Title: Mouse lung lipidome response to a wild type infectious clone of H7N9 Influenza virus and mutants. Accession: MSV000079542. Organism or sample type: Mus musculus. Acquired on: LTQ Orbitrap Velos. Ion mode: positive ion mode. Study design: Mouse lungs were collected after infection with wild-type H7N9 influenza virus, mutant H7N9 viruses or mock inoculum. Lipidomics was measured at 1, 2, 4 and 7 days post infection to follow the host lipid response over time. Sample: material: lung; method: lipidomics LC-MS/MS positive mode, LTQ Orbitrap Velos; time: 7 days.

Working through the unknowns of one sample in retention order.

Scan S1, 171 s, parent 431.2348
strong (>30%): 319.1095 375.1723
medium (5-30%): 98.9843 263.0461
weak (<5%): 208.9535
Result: Losses from the precursor: C4H8 to 375.1723. Candidate ion formulas, none certain: C25H36O4P+ 0.13.

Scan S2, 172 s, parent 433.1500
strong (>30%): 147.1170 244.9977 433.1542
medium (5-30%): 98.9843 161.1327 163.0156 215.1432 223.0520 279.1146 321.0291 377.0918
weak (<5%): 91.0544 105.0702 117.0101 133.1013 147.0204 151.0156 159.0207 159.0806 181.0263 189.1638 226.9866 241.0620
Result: Fragments with one fitting formula: 161.1327 C12H17+, 147.1170 C11H15+, 91.0544 C7H7+.

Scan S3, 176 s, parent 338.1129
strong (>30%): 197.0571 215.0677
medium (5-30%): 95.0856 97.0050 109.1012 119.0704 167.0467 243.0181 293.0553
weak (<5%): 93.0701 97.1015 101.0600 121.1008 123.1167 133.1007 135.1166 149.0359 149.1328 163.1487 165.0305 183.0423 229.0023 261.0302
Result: Losses from the precursor: C2H7N to 293.0553. Fragments with one fitting formula: 119.0704 C5H11O3+, 109.1012 C8H13+, 95.0856 C7H11+.

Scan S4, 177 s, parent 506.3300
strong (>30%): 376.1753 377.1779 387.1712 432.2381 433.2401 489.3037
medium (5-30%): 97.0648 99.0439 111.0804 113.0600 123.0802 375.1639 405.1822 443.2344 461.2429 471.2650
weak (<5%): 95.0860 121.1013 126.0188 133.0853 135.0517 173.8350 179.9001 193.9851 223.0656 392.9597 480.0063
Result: Losses from the precursor: NH3 to 489.3037. Fragments with one fitting formula: 113.0600 C6H9O2+, 111.0804 C7H11O+, 97.0648 C6H9O+. Candidate ion formulas, none certain: C29H48NO4S+ 0.15.

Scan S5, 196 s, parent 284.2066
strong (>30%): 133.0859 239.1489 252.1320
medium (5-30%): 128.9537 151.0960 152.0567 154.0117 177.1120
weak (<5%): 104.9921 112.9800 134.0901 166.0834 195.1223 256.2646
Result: Losses from the precursor: C2H7N to 239.1489.

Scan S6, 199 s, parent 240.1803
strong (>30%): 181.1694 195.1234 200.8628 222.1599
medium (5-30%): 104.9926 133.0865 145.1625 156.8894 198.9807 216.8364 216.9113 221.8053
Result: Losses from the precursor: C2H7N to 195.1234.

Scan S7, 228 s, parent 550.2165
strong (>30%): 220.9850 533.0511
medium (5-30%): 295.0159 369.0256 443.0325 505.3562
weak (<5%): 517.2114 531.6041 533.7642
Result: Reads as siloxane background ion. A better scan would help confirm this.

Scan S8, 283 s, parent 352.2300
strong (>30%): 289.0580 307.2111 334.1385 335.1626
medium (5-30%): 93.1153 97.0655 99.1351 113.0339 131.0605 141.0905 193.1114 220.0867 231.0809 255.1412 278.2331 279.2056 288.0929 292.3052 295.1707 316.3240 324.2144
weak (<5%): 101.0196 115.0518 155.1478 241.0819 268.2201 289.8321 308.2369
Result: Fragments with one fitting formula: 131.0605 C8H7N2+, 113.0339 C4H5N2O2+, 97.0655 C6H9O+.

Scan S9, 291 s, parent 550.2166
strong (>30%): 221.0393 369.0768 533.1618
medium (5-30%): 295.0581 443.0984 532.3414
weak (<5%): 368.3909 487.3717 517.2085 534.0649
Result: Reads as siloxane background ion. A better scan would help confirm this.

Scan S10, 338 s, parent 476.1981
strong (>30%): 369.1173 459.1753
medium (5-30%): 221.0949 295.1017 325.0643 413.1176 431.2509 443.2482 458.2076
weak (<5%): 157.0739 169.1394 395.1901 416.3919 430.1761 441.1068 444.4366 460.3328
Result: Candidate ion formulas, none certain: C27H30N3O3S+ 0.30.

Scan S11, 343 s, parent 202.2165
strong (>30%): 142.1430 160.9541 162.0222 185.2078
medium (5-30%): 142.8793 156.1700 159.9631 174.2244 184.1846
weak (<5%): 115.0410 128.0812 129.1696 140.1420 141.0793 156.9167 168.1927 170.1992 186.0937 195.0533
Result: Best ion formula, uncertain: C12H28NO+. Much of the strong signal is not assigned to this ion.

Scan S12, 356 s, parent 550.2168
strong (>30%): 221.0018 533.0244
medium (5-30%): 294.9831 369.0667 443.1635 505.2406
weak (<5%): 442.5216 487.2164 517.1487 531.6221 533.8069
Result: Reads as siloxane background ion. A better scan would help confirm this.

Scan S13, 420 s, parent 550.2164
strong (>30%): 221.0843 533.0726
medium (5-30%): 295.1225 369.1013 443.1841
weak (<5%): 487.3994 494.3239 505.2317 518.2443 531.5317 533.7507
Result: Reads as siloxane background ion. A better scan would help confirm this.

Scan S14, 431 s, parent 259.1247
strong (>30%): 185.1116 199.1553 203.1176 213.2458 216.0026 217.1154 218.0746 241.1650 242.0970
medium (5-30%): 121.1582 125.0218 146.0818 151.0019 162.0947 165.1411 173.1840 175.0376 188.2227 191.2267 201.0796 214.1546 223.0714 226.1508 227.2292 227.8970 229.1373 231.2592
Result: Losses from the precursor: C2H2O to 217.1154.

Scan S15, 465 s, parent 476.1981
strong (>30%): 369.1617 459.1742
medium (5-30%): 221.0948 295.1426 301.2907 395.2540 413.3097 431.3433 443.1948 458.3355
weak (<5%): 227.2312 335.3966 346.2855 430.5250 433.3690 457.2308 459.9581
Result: Candidate ion formulas, none certain: C24H28F2N3O5+ 0.14.

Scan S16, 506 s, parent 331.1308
strong (>30%): 175.0156 [C6H8O4P+ (loss of C9H16O2)] 331.1309 [C15H24O6P+ (precursor)]
medium (5-30%): 101.0599 [C5H9O2+] 227.0469 [C10H12O4P+ (loss of C5H12O2)] 231.0782 [C10H16O4P+ (loss of C5H8O2)] 275.0682 [C11H16O6P+ (loss of C4H8)]
weak (<5%): 98.9843 181.0262
Result: Best ion formula, uncertain: C15H24O6P+.
Chance of each structure for C15H23O6P [M+H]+: CCCCOP(=O)(OCC1(CO)COC1)Oc1ccccc1 (in silico) 15%; not listed 85%

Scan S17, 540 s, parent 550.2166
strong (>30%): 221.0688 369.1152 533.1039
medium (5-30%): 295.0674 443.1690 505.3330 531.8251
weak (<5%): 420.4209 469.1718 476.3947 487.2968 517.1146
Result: Reads as siloxane background ion. A better scan would help confirm this.

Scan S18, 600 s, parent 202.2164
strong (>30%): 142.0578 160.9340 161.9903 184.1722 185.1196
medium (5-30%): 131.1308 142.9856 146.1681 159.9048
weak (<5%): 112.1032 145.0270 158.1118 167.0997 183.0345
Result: Best ion formula, uncertain: C12H28NO+. Much of the strong signal is not assigned to this ion.

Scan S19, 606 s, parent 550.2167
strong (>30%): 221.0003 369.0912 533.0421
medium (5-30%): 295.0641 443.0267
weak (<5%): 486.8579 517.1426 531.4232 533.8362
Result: Reads as siloxane background ion. A better scan would help confirm this.
